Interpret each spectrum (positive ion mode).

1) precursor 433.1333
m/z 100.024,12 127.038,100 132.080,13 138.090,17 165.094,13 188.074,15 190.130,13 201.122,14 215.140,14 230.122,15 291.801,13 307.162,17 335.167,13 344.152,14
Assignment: Ion formula probably C18H25O12+. This scan alone may not settle the call. Some main peaks are unassigned, so the spectrum may be mixed. Elutes at 175 s.

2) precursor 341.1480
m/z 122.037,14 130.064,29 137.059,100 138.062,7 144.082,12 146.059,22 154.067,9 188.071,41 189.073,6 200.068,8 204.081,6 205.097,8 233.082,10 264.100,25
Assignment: Tentatively COc1cc(CNC(Cc2c[nH]c3ccccc23)C(=O)O)ccc1O (C19H20N2O4, [M+H]+). Class: Carboxylic acids and derivatives. Elutes at 220 s.
Annotated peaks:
130.064 C9H8N+
137.059 C8H9O2+
146.059 C9H8NO+
188.071 C11H10NO2+
205.097 C11H13N2O2+
233.082 C16H11NO+•
264.100 C17H14NO2+
Candidates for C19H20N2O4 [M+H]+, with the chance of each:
0.58 COc1cc(CNC(Cc2c[nH]c3ccccc23)C(=O)O)ccc1O
0.03 COc1ccc(CNC(Cc2c[nH]c3ccccc23)C(=O)O)cc1O (in silico)
0.39 none of these

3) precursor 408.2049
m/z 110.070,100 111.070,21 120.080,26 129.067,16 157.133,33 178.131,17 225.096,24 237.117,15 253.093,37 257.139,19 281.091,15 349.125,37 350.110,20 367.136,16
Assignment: Small ions: 120.080 C8H10N+, 110.070 C5H8N3+. Elutes at 220 s.

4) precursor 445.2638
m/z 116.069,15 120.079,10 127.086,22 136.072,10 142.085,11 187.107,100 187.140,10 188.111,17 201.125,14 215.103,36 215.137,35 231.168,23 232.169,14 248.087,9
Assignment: Ion C20H37N4O7+, likely [M+H]+ of C20H36N4O7; structure open. Class: Polypeptides. This scan alone may not settle the call. Elutes at 209 s.
Annotated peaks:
116.069 C5H10NO2+
120.079 C8H10N+
127.086 C6H11N2O+
136.072 C3H10N3O3+
142.085 C7H12NO2+
187.107 C8H15N2O3+
201.125 C12H15N3+•
215.103 C9H15N2O4+
231.168 C11H23N2O3+
232.169 C15H22NO+
248.087 C8H14N3O6+
Candidates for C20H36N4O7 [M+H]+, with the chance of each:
0.13 CC(C)CC(NC(=O)C(NC(=O)C(N)CC(=O)O)C(C)C)C(=O)NC(C(=O)O)C(C)C (in silico)
0.04 CCC(C)C(NC(=O)C(NC(=O)C(N)CC(=O)O)C(C)C)C(=O)NC(C(=O)O)C(C)C (in silico)
0.83 none of these

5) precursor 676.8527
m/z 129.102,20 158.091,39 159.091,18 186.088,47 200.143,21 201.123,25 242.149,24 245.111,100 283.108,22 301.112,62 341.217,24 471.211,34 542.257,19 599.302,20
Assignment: Small ions: 159.091 C10H11N2+, 129.102 C6H13N2O+. Elutes at 230 s.

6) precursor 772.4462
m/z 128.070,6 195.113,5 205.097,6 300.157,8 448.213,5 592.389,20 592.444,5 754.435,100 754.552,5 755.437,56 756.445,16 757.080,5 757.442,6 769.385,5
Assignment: Ion formula probably C39H66NO14+. Elutes at 227 s.
Annotated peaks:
128.070 C6H10NO2+
300.157 C18H22NO3+
754.435 C39H64NO13+

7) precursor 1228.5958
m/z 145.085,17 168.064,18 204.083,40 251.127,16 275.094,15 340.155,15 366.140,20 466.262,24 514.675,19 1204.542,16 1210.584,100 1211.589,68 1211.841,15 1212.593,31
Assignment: Ion C56H94NO28+, likely [M+H]+ of C56H93NO28; structure open. This scan alone may not settle the call. Elutes at 227 s.
Annotated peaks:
145.085 C7H13O3+
168.064 C8H10NO3+
251.127 C14H19O4+
275.094 C18H13NO2+•
366.140 C29H18+•
466.262 C21H40NO10+
1210.584 C56H92NO27+
1211.589 C56H93NO27+•

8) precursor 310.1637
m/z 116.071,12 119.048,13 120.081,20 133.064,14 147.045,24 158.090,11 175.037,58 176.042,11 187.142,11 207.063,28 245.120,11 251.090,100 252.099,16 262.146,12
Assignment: Composition C16H24NO5+; not identified further. Elutes at 177 s.

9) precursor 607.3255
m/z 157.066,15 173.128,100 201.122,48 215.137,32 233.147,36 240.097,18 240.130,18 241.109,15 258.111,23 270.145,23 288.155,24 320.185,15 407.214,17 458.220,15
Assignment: Ion C25H47N6O11+, likely [M+H]+ of C25H46N6O11; structure open. This scan alone may not settle the call. Elutes at 208 s.
Annotated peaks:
173.128 C8H17N2O2+
201.122 C9H17N2O3+
240.097 C10H14N3O4+
240.130 C6H18N5O5+
241.109 C15H15NO2+•
258.111 C15H16NO3+
288.155 C12H22N3O5+

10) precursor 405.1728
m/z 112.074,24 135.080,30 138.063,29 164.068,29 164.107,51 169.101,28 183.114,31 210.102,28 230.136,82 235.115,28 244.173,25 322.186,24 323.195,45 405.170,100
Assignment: Small ions: 169.101 C13H13+, 164.107 C10H14NO+, 135.080 C9H11O+. Elutes at 174 s.

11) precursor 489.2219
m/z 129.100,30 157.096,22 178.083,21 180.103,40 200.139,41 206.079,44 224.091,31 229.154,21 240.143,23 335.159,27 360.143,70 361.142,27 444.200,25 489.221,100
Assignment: Precursor loses CH3NO to 444.200. Elutes at 182 s.

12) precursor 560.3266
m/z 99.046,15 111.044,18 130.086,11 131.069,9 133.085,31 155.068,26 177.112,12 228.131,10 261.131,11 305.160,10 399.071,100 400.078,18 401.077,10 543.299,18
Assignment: Composition C24H50NO13+; not identified further. This scan alone may not settle the call. Some main peaks are unassigned, so the spectrum may be mixed. Elutes at 224 s.

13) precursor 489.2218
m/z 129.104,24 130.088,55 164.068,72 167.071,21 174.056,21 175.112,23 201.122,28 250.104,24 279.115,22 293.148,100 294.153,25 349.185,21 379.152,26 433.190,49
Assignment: No confident match or formula. Elutes at 239 s.

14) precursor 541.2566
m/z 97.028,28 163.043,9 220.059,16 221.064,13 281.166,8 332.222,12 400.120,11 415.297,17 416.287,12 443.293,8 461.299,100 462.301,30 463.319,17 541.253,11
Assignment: Precursor loses SO3 to 461.299. Elutes at 223 s.

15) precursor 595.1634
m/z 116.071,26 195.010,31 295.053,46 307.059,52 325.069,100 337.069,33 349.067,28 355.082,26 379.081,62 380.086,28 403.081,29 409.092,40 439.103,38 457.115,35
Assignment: Composition C27H31O15+; not identified further. Elutes at 201 s.

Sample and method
The study covers: Homo sapiens, Rattus norvegicus
Mass spectrometer: maXis
Preparation in this study: Stool extracts, C18 reversed-phase UHPLC, Bruker maXis Impact QTOF, positive polarity LC-MS/MS.
Sample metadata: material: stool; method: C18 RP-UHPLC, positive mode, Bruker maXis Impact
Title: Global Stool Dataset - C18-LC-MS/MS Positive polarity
Tags: Stool
